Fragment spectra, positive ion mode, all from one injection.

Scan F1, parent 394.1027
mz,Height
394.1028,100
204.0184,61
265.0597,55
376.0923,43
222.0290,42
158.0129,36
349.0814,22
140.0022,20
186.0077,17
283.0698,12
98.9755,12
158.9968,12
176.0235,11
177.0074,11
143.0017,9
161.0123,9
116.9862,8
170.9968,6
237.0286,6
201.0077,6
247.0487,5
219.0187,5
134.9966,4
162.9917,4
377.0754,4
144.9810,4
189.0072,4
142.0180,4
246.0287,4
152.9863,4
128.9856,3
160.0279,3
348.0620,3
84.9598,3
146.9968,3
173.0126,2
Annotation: Reads as metal adduct ion. It comes off at 85 s.

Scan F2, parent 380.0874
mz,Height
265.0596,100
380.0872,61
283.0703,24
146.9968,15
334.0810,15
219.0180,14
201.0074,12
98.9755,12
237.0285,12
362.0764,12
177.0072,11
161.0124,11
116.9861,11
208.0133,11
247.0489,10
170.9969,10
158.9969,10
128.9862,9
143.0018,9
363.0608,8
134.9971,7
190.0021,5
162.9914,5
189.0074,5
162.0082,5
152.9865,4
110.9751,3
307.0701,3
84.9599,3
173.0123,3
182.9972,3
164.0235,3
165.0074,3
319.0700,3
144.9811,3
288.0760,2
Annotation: Reads as metal adduct ion. It comes off at 87 s.

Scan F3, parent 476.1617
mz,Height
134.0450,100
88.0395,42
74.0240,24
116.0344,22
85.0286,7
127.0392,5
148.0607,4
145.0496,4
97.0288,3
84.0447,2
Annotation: By mass alone: 116.0344 C4H6NO3+, 88.0395 C3H6NO2+, 74.0240 C2H4NO2+. No confident formula. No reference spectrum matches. It comes off at 88 s.

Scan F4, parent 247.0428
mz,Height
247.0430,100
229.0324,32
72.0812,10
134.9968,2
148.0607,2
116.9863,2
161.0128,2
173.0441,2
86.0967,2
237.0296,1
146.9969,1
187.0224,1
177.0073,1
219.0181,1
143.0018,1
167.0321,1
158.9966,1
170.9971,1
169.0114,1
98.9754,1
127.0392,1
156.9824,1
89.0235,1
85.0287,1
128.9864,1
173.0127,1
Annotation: Mass differences fit H2O to 229.0324. C7H12NaO8+; most likely C7H12O8 as [M+Na]+. No structure assigned. It comes off at 92 s.
Structure candidates for C7H12O8 [M+Na]+, most likely first: 2,3-dihydroxy-3-(3,4,5-trihydroxyoxolan-2-yl)propanoic acid, O=C(O)C(O)C(O)C1OC(O)C(O)C1O, p=5%; O=C(O)OCC1OC(O)C(O)C(O)C1O, p=5%; something else, p=90%

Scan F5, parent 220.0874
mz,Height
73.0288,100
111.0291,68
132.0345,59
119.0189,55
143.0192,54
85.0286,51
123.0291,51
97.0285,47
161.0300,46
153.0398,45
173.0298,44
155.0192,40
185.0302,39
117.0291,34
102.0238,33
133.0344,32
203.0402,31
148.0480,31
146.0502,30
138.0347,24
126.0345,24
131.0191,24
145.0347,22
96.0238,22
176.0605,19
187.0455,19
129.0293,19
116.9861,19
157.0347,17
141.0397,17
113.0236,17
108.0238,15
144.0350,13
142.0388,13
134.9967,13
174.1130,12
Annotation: By mass alone: 174.1130 C8H16NO3+. No confident formula. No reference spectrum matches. It comes off at 83 s.

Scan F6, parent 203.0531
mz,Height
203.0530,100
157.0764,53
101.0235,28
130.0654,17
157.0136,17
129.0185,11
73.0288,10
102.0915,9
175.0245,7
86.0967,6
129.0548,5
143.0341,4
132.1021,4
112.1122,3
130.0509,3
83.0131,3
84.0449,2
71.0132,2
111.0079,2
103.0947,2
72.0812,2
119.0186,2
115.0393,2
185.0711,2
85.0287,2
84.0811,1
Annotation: By mass alone: 157.0764 C10H9N2+, 157.0136 C6H5O5+, 130.0654 C9H8N+. Commonly read as 130.0654 (indole methylene), though other structures fit. No confident formula. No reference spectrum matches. It comes off at 93 s.

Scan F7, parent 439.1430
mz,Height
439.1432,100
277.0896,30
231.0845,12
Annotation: Mass differences fit C6H10O5 to 277.0896. C15H28NaO13+; most likely C15H28O13 as [M+Na]+. No structure assigned. It comes off at 87 s.

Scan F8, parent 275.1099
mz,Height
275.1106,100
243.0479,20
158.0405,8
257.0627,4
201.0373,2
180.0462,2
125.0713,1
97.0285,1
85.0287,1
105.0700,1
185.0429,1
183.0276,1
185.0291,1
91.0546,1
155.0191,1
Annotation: Best ion formula, uncertain: C10H20NaO7+. Another ion of the same compound would help confirm this. It comes off at 83 s.

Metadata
Species named by the depositors: Solanum lycopersicum
Mass spectrometer: Q Exactive
Sample: method: Scherzo column, positive ESI, Q Exactive; extract: methanol-water (1:1)
Data set: Tomato Endophyte Positive Mode
Keywords: Tomato, Endophyte
